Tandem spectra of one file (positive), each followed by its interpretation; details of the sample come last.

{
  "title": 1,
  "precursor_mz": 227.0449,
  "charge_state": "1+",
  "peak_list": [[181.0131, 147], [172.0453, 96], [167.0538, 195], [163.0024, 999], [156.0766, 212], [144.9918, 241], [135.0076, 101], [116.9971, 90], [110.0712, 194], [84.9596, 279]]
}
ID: Fragments with one fitting formula: 110.0712 C5H8N3+. Often a marker: 110.0712 (histidine immonium); isomers are possible. No confident formula. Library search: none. Eluted at 0.3 min.

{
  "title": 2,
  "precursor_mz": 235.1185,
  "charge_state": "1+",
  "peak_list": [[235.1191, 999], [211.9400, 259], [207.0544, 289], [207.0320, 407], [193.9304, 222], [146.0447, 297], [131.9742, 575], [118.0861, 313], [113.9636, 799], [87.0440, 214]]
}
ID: Fragments with one fitting formula: 87.0440 C4H7O2+. No confident formula. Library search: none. Eluted at 0.4 min.

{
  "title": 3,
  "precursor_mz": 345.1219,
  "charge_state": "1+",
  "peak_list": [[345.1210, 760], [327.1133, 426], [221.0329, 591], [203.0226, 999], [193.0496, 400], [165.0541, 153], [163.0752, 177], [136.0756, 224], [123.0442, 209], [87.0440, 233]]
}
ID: Fragments with one fitting formula: 136.0756 C8H10NO+, 123.0442 C7H7O2+, 87.0440 C4H7O2+. Often a marker: 136.0756 (tyrosine immonium); isomers are possible. No confident formula. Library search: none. Eluted at 0.8 min.

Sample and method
Source given for the study: built environment
Instrument: Q Exactive
Sample metadata: material: cloth surface swab; setting: office building; extract: 50% ethanol; surface location: couch_Rarmrest; method: C18 positive ESI Q Exactive Plus
Project: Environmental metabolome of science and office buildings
